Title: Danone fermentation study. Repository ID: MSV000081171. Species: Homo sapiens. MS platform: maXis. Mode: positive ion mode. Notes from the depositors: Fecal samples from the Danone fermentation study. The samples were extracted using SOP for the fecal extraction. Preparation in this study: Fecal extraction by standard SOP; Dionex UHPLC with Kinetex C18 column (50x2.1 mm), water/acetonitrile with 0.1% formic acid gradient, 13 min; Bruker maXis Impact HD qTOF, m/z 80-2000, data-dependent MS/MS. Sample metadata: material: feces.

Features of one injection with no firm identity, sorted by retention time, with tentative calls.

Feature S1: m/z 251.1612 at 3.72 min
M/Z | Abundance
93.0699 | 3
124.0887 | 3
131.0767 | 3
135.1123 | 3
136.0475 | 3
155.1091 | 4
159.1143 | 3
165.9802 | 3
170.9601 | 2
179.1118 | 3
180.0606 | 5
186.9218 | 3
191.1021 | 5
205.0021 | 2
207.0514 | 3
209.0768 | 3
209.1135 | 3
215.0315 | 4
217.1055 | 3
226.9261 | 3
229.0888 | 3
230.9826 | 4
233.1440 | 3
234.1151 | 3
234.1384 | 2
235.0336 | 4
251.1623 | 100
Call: Ion formula probably C13H24NaO3+. A better scan would help confirm this.

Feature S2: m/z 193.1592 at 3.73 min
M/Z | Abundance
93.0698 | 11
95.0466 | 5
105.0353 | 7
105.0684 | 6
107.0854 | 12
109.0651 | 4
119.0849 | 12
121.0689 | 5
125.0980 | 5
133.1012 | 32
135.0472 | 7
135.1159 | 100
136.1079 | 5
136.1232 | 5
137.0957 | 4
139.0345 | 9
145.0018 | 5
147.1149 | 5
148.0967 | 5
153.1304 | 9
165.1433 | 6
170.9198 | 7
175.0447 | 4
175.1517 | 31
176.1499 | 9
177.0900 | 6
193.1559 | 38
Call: C13H21O+; most likely C13H20O as [M+H]+. No structure assigned. A better scan would help confirm this.
Chance of each structure for C13H20O [M+H]+: 0.08 1-(3-methyl-6-prop-1-en-2-ylcyclohex-2-en-1-yl)propan-2-one, C=C(C)C1CCC(C)=CC1CC(C)=O | 0.07 CC(=O)CCC1=C(C)C=CCC1(C)C | 0.85 not listed
Fragment ions: 137.0957 C9H13O+ | 135.1159 C10H15+ | 133.1012 C10H13+ | 119.0849 C9H11+ | 109.0651 C7H9O+ | 107.0854 C8H11+ | 93.0698 C7H9+

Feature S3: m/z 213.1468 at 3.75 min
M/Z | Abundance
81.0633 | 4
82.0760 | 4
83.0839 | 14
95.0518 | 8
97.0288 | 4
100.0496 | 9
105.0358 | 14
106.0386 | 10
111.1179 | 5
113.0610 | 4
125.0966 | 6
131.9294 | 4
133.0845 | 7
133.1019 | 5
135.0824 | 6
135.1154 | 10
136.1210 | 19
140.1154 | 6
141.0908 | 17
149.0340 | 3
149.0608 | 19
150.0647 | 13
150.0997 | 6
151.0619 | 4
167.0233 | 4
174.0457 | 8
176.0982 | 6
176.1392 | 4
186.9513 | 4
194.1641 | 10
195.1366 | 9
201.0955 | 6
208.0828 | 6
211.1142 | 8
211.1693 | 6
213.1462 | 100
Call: Neutral losses: H2O to 195.1366. Fragments with one fitting formula: 100.0496 C3H6N3O+.

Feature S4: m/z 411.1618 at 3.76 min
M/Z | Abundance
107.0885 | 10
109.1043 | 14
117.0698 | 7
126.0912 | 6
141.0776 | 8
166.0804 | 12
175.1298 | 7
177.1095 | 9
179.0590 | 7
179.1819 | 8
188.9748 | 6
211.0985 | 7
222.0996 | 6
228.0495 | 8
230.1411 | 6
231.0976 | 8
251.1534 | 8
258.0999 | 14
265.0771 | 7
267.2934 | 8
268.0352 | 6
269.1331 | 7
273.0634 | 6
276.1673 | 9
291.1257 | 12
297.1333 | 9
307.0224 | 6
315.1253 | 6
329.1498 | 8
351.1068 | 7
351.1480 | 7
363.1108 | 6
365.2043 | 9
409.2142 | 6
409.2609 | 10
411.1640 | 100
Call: Ion formula probably C18H28NaO9+. A better scan would help confirm this.

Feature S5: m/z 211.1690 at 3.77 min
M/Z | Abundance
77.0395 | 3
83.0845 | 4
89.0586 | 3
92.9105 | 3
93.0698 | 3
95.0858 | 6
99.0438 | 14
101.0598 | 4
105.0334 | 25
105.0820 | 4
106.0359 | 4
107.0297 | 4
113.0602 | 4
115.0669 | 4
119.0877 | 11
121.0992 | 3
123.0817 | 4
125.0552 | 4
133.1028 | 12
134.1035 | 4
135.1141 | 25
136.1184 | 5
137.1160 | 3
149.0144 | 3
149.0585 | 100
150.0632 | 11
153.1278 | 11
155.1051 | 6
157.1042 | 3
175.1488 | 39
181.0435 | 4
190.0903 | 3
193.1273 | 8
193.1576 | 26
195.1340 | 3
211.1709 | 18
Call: The ion is C13H23O2+. A better scan would help confirm this. Some main peaks are unassigned, so the spectrum may be mixed.

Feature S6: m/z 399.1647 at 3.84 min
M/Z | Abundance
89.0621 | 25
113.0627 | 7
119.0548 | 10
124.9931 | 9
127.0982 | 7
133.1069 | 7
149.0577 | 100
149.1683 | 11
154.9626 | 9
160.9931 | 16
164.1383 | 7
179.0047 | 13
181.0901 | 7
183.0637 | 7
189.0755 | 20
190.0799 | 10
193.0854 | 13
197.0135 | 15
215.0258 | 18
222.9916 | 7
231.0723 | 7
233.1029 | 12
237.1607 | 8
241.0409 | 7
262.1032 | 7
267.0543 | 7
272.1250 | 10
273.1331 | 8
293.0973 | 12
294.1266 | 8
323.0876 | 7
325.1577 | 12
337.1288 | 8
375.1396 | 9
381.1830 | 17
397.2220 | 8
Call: The ion is C19H27O9+. A better scan would help confirm this. Some main peaks are unassigned, so the spectrum may be mixed.

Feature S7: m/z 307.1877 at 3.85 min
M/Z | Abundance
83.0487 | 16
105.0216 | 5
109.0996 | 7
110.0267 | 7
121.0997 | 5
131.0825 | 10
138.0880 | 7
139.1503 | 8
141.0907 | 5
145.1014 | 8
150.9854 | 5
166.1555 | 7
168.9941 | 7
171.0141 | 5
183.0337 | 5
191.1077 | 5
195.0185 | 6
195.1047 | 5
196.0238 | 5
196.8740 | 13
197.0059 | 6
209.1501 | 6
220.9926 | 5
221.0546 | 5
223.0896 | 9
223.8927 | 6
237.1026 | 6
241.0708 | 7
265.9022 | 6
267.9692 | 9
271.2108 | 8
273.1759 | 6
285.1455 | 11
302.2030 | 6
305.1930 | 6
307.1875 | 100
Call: Ion formula probably C16H28NaO4+.

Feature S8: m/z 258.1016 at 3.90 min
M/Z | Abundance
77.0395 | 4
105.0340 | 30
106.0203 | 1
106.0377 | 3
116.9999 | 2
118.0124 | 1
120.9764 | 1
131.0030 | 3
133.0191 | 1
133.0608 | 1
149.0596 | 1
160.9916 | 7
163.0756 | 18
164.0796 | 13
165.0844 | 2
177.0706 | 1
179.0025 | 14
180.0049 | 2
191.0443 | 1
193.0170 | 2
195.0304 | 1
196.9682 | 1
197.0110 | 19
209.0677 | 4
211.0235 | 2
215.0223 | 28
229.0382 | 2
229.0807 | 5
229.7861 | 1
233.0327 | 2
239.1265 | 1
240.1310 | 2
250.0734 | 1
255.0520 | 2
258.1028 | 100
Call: Reads as calcium adduct ion (CaC10H20NO4+).

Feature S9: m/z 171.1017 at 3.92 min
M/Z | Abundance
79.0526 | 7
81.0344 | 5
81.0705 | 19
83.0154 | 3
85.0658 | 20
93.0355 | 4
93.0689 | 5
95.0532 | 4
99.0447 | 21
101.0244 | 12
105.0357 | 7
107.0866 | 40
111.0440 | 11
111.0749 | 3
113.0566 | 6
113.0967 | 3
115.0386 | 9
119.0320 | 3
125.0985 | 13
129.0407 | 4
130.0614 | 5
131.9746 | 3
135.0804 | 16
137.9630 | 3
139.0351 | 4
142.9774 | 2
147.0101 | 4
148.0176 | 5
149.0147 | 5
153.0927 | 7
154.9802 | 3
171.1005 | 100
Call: The ion is C9H15O3+. A better scan would help confirm this.

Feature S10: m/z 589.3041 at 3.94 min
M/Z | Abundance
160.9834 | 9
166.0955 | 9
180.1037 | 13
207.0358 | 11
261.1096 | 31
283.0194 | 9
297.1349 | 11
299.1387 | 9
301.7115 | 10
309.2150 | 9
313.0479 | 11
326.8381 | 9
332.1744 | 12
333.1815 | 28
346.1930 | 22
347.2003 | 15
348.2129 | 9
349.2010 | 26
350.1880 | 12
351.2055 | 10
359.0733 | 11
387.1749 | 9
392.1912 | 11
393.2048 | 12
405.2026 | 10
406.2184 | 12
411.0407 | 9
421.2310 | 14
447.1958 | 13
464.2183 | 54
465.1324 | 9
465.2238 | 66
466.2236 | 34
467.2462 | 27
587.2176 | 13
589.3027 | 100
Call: Ion formula probably C33H41N4O6+. A better scan would help confirm this.
Fragment ions: 589.3027 precursor | 467.2462 C29H31N4O2+ | 466.2236 C27H32NO6+ | 465.2238 C28H33O6+ | 464.2183 C26H30N3O5+ | 447.1958 C31H27O3+ | 421.2310 C22H33N2O6+ | 406.2184 C20H30N4O5+• | 405.2026 C21H29N2O6+ | 351.2055 C22H27N2O2+ | 348.2129 C15H30N3O6+ | 347.2003 C24H27O2+ | 346.1930 C24H26O2+• | 333.1815 C18H25N2O4+ | 332.1744 C21H22N3O+ | 299.1387 C17H19N2O3+ | 297.1349 C16H17N4O2+ | 261.1096 C13H15N3O3+• | 207.0358 C4H7N4O6+ | 160.9834 C3HN2O6+

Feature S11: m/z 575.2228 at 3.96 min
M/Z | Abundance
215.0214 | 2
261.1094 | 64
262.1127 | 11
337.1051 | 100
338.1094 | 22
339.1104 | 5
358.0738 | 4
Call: Ion formula probably C31H36NaO9+.
Fragment ions: 261.1094 C13H18NaO4+

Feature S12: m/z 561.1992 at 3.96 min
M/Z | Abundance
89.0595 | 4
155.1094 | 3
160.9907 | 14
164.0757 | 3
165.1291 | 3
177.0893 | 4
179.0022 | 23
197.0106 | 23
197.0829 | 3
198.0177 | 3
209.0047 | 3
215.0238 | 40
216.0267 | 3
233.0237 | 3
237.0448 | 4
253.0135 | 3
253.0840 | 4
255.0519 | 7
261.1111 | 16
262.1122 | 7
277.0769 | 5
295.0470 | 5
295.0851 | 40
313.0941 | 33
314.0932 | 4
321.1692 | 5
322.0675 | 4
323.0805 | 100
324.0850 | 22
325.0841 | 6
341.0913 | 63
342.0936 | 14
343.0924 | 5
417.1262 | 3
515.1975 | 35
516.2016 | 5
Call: Ion formula probably C29H29F4N2O5+. A better scan would help confirm this.
Fragment ions: 515.1975 C28H27F4N2O3+ | 295.0851 C20H11N2O+ | 295.0470 C17H6F3N2+ | 261.1111 C15H17O4+ | 253.0840 C14H12F3O+ | 179.0022 C5H3F2NO4+• | 160.9907 C5HF2NO3+•

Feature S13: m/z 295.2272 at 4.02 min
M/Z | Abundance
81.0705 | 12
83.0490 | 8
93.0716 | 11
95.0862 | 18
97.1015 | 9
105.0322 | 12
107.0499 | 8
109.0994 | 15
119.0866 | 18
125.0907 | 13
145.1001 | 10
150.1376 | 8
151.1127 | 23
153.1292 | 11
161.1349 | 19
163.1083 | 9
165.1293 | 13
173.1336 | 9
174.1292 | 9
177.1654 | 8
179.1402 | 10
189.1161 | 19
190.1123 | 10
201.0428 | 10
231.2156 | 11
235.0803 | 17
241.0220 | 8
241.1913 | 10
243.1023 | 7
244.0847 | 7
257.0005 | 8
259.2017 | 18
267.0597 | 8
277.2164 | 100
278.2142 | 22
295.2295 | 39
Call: The ion is C18H31O3+.

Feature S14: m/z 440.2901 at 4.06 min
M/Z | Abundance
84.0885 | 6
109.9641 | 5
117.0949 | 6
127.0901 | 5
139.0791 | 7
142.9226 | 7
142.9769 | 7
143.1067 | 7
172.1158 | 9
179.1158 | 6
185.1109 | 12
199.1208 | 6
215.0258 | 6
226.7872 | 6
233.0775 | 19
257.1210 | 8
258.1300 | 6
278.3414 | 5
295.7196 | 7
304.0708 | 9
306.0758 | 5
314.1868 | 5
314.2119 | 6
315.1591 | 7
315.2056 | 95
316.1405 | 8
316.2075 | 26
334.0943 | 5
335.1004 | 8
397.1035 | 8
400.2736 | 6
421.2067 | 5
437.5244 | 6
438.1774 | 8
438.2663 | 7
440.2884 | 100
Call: Ion formula probably C26H38N3O3+.
Fragment ions: 440.2884 precursor | 315.2056 C19H27N2O2+ | 314.2119 C20H28NO2+ | 314.1868 C18H24N3O2+ | 143.1067 C8H15O2+

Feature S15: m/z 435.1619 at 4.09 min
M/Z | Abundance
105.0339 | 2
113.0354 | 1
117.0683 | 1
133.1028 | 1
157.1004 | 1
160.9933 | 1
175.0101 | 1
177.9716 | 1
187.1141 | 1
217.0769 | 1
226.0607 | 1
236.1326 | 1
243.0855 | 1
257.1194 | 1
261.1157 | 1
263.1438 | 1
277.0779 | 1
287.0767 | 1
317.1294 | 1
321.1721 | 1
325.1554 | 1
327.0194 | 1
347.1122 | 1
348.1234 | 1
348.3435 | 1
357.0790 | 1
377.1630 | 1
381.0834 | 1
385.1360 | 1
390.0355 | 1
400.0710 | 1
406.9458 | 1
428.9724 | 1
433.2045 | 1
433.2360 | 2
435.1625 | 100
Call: Ion formula probably C20H28NaO9+. A better scan would help confirm this.

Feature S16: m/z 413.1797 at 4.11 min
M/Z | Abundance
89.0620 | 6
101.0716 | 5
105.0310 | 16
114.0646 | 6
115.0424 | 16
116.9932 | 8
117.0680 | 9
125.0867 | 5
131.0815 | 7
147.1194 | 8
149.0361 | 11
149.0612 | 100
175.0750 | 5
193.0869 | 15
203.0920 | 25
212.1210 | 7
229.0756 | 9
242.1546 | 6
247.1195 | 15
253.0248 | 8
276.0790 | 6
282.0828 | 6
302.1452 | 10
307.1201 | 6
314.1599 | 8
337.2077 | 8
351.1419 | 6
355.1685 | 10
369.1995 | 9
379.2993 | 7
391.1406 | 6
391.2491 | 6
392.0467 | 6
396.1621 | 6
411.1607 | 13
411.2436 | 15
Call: Ion formula probably C21H25N4O5+. A better scan would help confirm this. Some main peaks are unassigned, so the spectrum may be mixed.
